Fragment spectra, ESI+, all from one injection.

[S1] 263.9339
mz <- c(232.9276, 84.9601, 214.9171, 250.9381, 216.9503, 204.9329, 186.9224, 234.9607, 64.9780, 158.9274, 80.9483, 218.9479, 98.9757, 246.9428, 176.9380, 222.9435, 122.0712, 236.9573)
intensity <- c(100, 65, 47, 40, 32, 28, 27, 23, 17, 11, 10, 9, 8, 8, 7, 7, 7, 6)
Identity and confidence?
Probably not a sample metabolite as such: calcium adduct ion, CaCH6NO10S+. Estimated probability 0.51. Elutes at 264 s.

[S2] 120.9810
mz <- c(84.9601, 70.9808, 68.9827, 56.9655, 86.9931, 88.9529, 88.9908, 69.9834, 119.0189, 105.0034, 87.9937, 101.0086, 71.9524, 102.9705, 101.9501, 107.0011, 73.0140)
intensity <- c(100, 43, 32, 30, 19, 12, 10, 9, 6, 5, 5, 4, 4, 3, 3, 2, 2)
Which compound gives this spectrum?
Mass differences fit H2S to 86.9931, 2 H2O to 84.9601, CH2O2 + H2O to 56.9655. Elutes at 265 s.

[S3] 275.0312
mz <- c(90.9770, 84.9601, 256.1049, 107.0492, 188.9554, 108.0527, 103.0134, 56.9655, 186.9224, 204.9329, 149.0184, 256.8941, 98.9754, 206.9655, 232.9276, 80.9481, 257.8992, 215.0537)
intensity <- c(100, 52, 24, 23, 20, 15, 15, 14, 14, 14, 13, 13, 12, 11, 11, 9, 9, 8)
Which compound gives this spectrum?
Likely inorganic or metal-containing ion. Estimated probability 0.65. Elutes at 266 s.

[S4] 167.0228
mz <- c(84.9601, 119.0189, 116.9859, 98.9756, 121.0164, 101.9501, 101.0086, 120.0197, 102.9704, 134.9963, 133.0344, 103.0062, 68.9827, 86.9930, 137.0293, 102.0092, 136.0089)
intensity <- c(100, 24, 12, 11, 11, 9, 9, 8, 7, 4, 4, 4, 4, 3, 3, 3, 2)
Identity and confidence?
Probably not a sample metabolite as such: calcium adduct ion, CaC3H11O5+. Estimated probability 0.93. Elutes at 267 s.

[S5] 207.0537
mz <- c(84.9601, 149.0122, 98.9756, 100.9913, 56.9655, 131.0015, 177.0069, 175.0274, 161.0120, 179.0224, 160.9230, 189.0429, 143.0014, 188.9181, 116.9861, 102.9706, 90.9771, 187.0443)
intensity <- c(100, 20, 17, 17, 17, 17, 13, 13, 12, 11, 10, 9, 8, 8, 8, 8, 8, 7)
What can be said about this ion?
Probably not a sample metabolite as such: calcium adduct ion, CaC6H15O5+. Estimated probability 0.80. Elutes at 267 s.

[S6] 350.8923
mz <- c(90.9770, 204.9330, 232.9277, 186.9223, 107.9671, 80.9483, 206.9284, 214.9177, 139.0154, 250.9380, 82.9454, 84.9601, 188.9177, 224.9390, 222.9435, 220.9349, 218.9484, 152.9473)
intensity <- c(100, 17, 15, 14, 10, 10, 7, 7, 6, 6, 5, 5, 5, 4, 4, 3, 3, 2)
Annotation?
Likely inorganic or metal-containing ion. Estimated probability 0.65. Elutes at 267 s.

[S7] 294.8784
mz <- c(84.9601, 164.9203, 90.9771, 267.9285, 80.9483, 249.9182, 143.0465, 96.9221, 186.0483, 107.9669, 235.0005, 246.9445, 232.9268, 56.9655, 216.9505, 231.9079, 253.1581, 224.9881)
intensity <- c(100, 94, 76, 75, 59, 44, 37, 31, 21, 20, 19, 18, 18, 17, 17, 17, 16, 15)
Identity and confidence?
Likely inorganic or metal-containing ion. Estimated probability 0.80. Elutes at 269 s.

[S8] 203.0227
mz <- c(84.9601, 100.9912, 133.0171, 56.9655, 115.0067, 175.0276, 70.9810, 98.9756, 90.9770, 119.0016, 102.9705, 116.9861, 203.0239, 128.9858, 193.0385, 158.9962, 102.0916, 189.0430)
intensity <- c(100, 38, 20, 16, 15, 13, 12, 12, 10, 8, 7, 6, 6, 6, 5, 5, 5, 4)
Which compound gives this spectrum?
Probably not a sample metabolite as such: calcium adduct ion, CaC6H11O5+. Estimated probability 0.80. Elutes at 270 s.

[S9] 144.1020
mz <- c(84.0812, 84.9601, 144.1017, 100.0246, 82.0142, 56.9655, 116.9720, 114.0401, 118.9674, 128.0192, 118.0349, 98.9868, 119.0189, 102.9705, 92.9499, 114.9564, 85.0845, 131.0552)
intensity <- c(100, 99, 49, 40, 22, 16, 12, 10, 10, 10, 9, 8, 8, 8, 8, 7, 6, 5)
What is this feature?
Composition C7H14NO2+; not identified further. Much of the strong signal is not assigned to this ion. Elutes at 270 s.

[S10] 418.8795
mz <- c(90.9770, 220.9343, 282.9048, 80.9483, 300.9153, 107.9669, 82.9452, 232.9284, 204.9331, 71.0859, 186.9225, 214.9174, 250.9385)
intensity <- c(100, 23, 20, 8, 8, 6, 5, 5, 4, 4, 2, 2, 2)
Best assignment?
Likely inorganic or metal-containing ion. Estimated probability 0.80. Elutes at 270 s.

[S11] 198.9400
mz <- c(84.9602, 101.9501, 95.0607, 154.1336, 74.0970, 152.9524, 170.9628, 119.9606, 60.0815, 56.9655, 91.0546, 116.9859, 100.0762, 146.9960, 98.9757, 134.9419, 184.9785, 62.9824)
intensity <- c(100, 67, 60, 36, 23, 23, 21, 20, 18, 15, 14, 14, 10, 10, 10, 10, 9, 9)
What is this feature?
Likely inorganic or metal-containing ion. Estimated probability 0.80. Elutes at 272 s.

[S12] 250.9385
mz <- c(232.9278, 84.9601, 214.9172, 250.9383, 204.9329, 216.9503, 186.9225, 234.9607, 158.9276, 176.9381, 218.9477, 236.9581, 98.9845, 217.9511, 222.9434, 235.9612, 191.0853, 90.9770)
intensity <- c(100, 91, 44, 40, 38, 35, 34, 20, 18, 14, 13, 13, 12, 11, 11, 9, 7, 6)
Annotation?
Likely inorganic or metal-containing ion. Estimated probability 0.80. Elutes at 272 s.

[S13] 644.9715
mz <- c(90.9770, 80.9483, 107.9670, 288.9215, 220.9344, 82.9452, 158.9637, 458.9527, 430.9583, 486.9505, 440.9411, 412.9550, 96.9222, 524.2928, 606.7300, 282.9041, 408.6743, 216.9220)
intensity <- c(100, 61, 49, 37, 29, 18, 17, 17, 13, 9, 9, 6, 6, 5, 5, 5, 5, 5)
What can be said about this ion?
Likely inorganic or metal-containing ion. Estimated probability 0.65. Elutes at 272 s.

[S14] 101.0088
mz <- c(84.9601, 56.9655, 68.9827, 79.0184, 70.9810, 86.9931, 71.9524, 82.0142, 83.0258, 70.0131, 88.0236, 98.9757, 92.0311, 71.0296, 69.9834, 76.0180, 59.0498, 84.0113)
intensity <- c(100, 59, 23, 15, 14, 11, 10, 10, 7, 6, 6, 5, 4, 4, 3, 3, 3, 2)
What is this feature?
Mass differences fit CH4O to 68.9827. Elutes at 273 s.

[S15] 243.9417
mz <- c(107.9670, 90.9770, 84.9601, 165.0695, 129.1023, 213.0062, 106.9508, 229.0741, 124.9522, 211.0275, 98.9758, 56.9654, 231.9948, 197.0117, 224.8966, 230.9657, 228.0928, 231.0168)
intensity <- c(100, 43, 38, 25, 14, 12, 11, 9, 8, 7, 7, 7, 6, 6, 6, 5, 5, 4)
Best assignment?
Likely inorganic or metal-containing ion. This scan alone may not settle the call. Estimated probability 0.78. Elutes at 273 s.

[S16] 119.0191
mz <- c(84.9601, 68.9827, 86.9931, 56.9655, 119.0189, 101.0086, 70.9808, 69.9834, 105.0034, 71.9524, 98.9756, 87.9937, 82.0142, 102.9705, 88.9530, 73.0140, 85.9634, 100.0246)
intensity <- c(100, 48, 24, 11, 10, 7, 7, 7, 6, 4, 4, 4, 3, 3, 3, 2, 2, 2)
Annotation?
Probably not a sample metabolite as such: magnesium adduct ion, MgC2H7O4+. Estimated probability 0.71. Elutes at 273 s.

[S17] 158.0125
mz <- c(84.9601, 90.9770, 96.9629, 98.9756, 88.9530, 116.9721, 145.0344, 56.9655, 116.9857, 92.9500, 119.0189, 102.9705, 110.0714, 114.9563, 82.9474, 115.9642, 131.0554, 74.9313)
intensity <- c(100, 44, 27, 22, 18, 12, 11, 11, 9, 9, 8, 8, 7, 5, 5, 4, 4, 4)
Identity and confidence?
Likely inorganic or metal-containing ion. Estimated probability 0.80. Elutes at 274 s.

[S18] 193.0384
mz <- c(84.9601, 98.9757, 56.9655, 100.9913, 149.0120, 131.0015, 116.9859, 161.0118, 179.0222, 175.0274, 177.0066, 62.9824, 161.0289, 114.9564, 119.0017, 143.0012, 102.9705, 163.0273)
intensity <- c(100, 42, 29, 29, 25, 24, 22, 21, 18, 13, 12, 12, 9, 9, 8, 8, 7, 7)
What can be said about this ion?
Probably not a sample metabolite as such: calcium adduct ion, CaC5H13O5+. Estimated probability 0.78. Elutes at 274 s.

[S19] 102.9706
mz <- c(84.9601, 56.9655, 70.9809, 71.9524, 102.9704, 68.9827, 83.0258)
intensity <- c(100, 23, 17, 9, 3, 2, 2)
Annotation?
Probably not a sample metabolite as such: calcium adduct ion, CaCH3O3+. Estimated probability 0.91. Elutes at 274 s.

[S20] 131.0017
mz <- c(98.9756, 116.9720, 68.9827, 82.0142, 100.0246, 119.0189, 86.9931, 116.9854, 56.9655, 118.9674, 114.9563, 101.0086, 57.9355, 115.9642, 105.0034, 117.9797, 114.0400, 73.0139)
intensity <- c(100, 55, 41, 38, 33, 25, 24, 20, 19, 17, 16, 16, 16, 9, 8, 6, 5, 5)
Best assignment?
Likely inorganic or metal-containing ion. Estimated probability 0.80. Elutes at 275 s.

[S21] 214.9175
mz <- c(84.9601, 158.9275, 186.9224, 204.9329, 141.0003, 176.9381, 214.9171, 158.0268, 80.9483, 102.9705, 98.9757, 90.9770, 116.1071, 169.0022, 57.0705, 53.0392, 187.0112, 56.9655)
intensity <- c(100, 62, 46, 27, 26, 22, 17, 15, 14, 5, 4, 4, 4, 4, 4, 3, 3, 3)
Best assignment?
Likely inorganic or metal-containing ion. Estimated probability 0.80. Elutes at 275 s.

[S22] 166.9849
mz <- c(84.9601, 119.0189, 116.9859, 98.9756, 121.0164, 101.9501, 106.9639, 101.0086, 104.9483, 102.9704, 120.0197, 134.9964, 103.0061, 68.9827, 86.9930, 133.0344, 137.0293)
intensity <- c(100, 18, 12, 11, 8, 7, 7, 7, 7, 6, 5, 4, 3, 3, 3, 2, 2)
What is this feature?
Probably not a sample metabolite as such: calcium adduct ion, CaCH4N4O2Na+. Estimated probability 0.58. Elutes at 275 s.

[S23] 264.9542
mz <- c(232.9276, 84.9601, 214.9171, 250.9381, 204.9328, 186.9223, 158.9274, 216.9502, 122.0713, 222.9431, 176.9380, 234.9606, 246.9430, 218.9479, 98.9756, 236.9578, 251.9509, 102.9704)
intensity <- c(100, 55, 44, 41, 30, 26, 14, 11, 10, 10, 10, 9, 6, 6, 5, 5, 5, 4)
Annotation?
Likely inorganic or metal-containing ion. Estimated probability 0.80. Elutes at 276 s.

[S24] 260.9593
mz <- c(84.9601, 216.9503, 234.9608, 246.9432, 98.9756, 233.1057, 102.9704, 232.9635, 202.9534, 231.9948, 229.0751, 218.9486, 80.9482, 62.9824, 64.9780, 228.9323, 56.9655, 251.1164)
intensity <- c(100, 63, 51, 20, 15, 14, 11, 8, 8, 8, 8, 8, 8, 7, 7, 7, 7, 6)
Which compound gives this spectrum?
Likely inorganic or metal-containing ion. Estimated probability 0.65. Elutes at 276 s.

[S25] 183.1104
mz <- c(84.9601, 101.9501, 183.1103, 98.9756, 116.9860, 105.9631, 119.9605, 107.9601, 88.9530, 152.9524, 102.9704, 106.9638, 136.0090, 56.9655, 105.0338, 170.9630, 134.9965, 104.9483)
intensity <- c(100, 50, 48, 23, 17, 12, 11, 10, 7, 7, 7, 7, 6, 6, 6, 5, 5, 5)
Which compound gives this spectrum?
Composition C7H16N2NaO2+; not identified further. Another ion of the same compound would help confirm this. Much of the strong signal is not assigned to this ion. Elutes at 276 s.

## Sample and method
Organism or sample type: Nelumbo nucifera
Instrument: Q Exactive
Study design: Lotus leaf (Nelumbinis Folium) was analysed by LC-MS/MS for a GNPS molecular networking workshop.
Material: leaf
Method: Q Exactive
Study: Workshop molecular network
